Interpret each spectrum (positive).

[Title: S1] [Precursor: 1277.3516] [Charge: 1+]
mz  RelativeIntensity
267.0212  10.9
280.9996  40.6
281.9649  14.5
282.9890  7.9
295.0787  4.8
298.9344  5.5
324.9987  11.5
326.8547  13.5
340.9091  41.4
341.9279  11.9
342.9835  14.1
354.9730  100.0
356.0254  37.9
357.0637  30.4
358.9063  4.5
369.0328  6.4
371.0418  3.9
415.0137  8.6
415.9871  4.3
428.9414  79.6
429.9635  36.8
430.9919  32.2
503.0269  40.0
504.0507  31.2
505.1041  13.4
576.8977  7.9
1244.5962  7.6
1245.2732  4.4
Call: Reads as siloxane background ion. This scan alone may not settle the call. It comes off at 26.0 min.

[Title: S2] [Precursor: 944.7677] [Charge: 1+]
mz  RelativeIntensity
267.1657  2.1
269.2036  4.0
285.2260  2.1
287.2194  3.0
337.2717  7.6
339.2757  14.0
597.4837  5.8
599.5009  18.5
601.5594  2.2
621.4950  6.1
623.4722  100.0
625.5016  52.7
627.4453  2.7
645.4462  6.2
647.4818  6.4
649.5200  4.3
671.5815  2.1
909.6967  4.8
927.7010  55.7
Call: Ion formula C61H102NO6+; adduct and structure open. This scan alone may not settle the call. It comes off at 26.5 min.

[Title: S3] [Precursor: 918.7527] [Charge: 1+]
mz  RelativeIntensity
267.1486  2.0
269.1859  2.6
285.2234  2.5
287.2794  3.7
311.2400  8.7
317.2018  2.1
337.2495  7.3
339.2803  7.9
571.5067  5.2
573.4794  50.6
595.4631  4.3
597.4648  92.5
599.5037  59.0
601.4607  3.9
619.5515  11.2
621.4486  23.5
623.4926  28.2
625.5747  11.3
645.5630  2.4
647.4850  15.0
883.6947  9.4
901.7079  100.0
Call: Ion formula C59H100NO6+; adduct and structure open. It comes off at 26.3 min.

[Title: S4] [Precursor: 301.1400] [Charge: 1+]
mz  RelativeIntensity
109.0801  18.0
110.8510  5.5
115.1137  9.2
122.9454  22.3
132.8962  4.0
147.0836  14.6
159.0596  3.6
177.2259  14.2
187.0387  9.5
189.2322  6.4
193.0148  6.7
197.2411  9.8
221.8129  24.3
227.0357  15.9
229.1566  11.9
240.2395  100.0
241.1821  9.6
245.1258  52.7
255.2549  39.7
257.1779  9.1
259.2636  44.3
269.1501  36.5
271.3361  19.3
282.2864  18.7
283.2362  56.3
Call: Ion formula probably C16H22NaO4+. This scan alone may not settle the call. It comes off at 26.2 min.

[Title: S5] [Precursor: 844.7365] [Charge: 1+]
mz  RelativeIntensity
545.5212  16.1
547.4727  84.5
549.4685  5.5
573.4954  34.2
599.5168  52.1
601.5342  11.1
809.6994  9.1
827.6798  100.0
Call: Ion formula C53H98NO6+; adduct and structure open. It comes off at 26.6 min.

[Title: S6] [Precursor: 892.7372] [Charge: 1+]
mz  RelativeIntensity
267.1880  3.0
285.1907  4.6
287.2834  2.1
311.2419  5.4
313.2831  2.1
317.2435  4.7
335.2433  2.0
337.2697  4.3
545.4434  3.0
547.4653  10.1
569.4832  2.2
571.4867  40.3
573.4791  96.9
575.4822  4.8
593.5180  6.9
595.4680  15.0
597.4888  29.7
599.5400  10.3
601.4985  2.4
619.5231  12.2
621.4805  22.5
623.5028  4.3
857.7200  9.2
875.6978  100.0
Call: Ion formula C57H98NO6+; adduct and structure open. It comes off at 26.2 min.

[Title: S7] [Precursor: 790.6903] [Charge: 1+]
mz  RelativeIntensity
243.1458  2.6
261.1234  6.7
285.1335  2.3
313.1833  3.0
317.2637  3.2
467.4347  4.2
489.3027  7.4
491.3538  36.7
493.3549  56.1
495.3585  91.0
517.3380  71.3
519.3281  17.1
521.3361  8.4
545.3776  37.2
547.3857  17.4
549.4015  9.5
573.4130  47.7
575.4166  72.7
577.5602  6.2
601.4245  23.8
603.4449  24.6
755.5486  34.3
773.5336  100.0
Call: Ion formula probably C49H92NO6+. This scan alone may not settle the call. Much of the strong signal is not assigned to this ion. It comes off at 26.2 min.

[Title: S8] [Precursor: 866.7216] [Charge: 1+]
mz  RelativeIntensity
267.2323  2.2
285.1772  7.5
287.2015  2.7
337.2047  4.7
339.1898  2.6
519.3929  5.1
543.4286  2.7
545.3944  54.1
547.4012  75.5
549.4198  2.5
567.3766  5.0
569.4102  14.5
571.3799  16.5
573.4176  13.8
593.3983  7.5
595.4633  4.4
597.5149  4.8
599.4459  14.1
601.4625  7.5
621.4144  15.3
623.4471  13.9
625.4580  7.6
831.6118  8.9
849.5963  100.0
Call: Ion formula probably C55H96NO6+. Much of the strong signal is not assigned to this ion. It comes off at 26.1 min.

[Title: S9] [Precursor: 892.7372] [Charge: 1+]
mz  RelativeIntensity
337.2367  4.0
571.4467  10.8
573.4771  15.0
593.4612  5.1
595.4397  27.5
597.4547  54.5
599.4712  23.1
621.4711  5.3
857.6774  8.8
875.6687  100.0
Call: Ion formula C57H98NO6+; adduct and structure open. This scan alone may not settle the call. It comes off at 26.0 min.

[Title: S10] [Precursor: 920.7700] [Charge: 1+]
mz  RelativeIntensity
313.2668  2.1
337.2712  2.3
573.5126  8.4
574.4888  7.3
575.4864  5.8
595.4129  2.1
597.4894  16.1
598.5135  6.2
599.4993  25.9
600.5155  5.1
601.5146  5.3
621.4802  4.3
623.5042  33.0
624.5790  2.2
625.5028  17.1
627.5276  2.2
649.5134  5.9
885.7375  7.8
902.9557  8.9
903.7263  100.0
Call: Ion formula C59H102NO6+; adduct and structure open. It comes off at 26.5 min.

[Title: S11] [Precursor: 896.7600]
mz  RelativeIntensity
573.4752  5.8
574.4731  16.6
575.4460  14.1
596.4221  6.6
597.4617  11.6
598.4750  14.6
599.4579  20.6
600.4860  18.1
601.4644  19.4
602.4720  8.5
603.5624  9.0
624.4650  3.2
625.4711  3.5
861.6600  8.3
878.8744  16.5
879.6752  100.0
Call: Ion formula probably C57H100NO6+. The selected precursor is its M+2 isotope peak. It comes off at 26.5 min.

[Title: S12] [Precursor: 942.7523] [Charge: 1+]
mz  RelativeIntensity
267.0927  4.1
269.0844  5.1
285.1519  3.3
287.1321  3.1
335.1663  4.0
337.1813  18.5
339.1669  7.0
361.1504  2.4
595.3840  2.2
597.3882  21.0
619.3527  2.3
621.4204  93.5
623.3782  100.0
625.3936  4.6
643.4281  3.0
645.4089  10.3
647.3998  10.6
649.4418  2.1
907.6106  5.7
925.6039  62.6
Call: Ion formula probably C61H100NO6+. Much of the strong signal is not assigned to this ion. It comes off at 26.1 min.

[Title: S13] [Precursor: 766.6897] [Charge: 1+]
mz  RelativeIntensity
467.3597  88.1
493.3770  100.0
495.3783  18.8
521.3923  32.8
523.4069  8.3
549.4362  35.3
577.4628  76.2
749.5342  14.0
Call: Ion formula probably C47H92NO6+. This scan alone may not settle the call. Much of the strong signal is not assigned to this ion. It comes off at 26.5 min.

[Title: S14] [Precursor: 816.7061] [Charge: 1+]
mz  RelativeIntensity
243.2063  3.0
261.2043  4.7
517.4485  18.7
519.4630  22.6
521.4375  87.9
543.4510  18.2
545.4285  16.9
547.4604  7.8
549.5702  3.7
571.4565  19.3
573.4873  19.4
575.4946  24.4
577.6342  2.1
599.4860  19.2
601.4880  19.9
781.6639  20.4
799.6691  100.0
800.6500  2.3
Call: Ion formula probably C51H94NO6+. It comes off at 26.3 min.

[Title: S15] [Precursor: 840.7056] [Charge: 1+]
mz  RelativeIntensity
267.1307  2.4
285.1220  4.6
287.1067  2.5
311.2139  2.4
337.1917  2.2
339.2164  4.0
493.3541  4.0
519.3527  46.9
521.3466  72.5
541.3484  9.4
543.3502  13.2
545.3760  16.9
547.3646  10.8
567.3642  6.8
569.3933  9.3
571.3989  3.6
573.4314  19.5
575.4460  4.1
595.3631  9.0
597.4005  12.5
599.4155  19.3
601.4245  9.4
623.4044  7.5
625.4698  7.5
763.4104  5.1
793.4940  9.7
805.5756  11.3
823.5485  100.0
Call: Ion formula probably C53H94NO6+. This scan alone may not settle the call. Much of the strong signal is not assigned to this ion. It comes off at 26.0 min.

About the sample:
Organism or sample type: Homo sapiens
Instrument: LTQ Velos ETD
Method: LC-MS/MS lipidomics, positive mode
Clinical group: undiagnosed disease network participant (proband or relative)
Material: blood plasma
Study: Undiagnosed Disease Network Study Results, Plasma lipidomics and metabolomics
